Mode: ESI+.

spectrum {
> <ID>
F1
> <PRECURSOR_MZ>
315.1228
86.9356   3%
103.1006   3%
105.0330   19% C7H5O+
115.0779   3%
116.0695   3%
149.0604   100% C9H9O2+
149.9824   4%
150.0632   21%
151.0624   4%
157.0835   8%
226.0103   3%
233.0816   3%
239.0646   3%
245.1204   4%
267.1557   3%
277.1439   4%
296.1393   3%
313.1980   3%
}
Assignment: Likely formula C18H18O5 ([M+H]+, ion C18H19O5+). This scan alone may not settle the call. RT 0.8 min.
Chance of each structure for C18H18O5 [M+H]+: Diethylene glycol dibenzoate, O=C(OCCOCCOC(=O)c1ccccc1)c1ccccc1: 0.35; other: 0.65

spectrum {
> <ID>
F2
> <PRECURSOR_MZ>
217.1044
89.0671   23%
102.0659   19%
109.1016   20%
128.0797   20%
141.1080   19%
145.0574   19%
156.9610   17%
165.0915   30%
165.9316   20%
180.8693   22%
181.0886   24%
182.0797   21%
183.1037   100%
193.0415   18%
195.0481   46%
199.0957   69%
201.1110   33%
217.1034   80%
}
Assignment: Tentative composition C6H13N6O3+. Much of the strong signal is not assigned to this ion. RT 1.0 min.

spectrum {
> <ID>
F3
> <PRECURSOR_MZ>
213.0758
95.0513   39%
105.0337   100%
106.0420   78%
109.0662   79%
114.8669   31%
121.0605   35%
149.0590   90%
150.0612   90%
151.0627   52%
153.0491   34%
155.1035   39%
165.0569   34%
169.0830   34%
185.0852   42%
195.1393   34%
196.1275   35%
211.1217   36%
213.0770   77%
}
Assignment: Ion formula C10H13O5+; adduct and structure open. Much of the strong signal is not assigned to this ion. RT 1.4 min.

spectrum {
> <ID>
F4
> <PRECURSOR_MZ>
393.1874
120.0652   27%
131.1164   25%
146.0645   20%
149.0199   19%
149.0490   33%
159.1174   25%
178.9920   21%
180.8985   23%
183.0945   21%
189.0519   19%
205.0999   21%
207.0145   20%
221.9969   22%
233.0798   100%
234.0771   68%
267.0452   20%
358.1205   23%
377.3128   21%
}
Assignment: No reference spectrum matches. No confident formula. Fragments with one fitting formula: 159.1174 C12H15+, 120.0652 C4H10NO3+. RT 1.3 min.

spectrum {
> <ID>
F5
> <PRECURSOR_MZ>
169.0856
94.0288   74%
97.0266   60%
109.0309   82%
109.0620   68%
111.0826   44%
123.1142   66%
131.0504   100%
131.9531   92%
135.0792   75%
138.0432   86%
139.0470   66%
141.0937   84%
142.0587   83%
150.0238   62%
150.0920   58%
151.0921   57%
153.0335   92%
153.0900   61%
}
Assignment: Tentative composition C9H13O3+. This scan alone may not settle the call. RT 1.4 min.

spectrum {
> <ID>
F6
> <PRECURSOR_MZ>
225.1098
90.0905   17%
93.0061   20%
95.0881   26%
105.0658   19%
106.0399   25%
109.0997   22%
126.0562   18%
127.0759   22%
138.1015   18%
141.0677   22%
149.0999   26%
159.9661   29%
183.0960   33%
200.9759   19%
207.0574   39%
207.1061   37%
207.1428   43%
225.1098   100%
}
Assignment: Tentative composition C10H18NaO4+. This scan alone may not settle the call. Much of the strong signal is not assigned to this ion. RT 1.1 min.

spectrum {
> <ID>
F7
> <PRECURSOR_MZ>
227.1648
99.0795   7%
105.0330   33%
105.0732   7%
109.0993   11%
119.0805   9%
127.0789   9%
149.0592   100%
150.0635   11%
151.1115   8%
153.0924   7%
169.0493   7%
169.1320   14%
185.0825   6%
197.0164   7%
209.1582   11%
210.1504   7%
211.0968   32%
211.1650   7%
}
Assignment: Tentative composition C13H23O3+. This scan alone may not settle the call. Much of the strong signal is not assigned to this ion. RT 1.0 min.

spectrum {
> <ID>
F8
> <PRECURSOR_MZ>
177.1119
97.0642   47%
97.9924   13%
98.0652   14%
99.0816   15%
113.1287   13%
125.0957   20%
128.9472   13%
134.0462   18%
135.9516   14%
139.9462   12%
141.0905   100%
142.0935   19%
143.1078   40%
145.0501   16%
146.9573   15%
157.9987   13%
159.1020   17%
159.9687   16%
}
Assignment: Likely formula C8H16O4 ([M+H]+, ion C8H17O4+). RT 1.1 min.

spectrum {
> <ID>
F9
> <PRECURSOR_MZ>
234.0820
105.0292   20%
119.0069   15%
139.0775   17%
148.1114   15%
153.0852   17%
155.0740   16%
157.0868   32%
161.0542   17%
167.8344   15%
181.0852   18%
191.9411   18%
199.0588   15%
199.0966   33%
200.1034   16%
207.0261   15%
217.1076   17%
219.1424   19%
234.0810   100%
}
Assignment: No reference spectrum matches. No confident formula. Fragments with one fitting formula: 157.0868 C8H13O3+. RT 1.0 min.

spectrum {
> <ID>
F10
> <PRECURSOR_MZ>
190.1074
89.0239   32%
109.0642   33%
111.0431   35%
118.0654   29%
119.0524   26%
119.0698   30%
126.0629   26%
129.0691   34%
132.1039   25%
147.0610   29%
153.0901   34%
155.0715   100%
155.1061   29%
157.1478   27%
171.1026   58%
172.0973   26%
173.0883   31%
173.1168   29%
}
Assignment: Ion formula C8H16NO4+; adduct and structure open. Much of the strong signal is not assigned to this ion. RT 1.3 min.

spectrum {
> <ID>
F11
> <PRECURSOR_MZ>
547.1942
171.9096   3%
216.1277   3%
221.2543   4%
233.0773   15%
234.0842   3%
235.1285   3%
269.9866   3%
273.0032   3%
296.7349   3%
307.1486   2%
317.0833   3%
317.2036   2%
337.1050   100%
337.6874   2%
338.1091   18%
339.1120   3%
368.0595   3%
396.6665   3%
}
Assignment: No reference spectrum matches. Ranked ion formulas (unconfirmed): C26H31N2O11+ (75% of fragment height). RT 0.9 min.

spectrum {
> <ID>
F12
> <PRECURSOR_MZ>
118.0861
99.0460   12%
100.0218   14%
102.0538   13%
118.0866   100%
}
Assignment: Tentative composition C5H12NO2+. This scan alone may not settle the call. RT 1.0 min.

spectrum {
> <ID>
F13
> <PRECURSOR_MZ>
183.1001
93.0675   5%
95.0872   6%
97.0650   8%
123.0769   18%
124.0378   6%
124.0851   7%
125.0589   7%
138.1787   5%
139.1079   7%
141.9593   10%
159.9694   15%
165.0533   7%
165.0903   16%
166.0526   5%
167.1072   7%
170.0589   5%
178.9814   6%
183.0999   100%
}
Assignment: Tentative composition C6H11N6O+. RT 1.3 min.

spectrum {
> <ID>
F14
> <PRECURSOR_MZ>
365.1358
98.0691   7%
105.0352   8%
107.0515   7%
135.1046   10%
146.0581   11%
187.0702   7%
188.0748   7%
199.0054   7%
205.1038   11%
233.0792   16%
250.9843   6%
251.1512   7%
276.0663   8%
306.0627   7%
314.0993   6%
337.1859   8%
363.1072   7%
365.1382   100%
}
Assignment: Ion formula C20H22NaO5+; adduct and structure open. Another ion of the same compound would help confirm this. RT 0.8 min.

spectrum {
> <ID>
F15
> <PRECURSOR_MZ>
205.0978
95.0881   3%
105.0337   7% C7H5O+
115.0544   3%
117.0373   3%
117.8408   3%
118.0675   5%
142.0658   4%
143.0769   3%
144.0808   4%
146.0600   33% C9H8NO+ (loss of C2H5NO)
147.0642   3%
151.0713   4%
154.0754   4%
159.0912   7% C10H11N2+ tryptophan immonium
187.0978   8%
188.0710   100% C11H10NO2+ (loss of NH3)
189.0746   9%
205.0958   22% precursor
}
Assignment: Likely Tryptophan, NC(Cc1c[nH]c2ccccc12)C(=O)O (C11H12N2O2, [M+H]+). Class: Indoles and derivatives. RT 1.1 min.
Chance of each structure for C11H12N2O2 [M+H]+: Tryptophan, NC(Cc1c[nH]c2ccccc12)C(=O)O: 0.80; other: 0.20

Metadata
Organism or sample type: Homo sapiens
MS platform: maXis
Study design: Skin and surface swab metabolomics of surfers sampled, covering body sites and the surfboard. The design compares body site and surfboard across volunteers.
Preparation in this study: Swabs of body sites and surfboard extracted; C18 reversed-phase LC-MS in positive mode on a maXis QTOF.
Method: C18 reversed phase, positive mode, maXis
Material: skin swab: Foot
Dataset: Surferbiome Ireland
